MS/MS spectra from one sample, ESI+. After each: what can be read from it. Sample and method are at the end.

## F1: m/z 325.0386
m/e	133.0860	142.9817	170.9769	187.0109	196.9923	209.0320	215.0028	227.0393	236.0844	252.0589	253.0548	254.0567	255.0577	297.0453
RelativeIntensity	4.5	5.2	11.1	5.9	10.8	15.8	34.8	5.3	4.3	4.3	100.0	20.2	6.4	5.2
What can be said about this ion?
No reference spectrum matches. Formula candidates: C14H14ClN2O3S+, score 0.15. It comes off at 2.5 min.

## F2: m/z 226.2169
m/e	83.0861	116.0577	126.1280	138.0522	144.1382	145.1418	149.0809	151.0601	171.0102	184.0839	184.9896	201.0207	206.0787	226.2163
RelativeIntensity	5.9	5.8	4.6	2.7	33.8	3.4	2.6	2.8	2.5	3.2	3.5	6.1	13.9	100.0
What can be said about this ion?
Likely formula C14H27NO ([M+H]+, ion C14H28NO+). Confidence 0.89. It comes off at 2.5 min.
Peak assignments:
  226.2163 C14H28NO+ precursor
  144.1382 C8H18NO+ (C6H10 lost)
  126.1280 C8H16N+ (C6H12O lost)
  83.0861 C6H11+ (C8H17NO lost)
Ranked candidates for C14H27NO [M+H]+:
  2-(dicyclohexylamino)ethanol, OCCN(C1CCCCC1)C1CCCCC1, p=0.27
  N-cyclohexyloctanamide, CCCCCCCC(=O)NC1CCCCC1, p=0.05
  not listed, p=0.68

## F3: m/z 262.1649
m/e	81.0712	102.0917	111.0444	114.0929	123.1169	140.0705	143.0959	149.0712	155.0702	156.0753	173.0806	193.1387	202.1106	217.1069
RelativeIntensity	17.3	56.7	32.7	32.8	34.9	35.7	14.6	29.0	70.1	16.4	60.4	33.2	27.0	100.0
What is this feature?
Tentative composition C12H24NO5+. A better scan would help confirm this. Confidence 0.86. It comes off at 2.5 min.
Peak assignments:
  217.1069 C10H17O5+ (C2H7N lost)
  123.1169 C9H15+ (C3H9NO5 lost)
  111.0444 C6H7O2+ (C6H17NO3 lost)
  81.0712 C6H9+ (C6H15NO5 lost)

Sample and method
Species: Homo sapiens
Acquired on: Q Exactive
Study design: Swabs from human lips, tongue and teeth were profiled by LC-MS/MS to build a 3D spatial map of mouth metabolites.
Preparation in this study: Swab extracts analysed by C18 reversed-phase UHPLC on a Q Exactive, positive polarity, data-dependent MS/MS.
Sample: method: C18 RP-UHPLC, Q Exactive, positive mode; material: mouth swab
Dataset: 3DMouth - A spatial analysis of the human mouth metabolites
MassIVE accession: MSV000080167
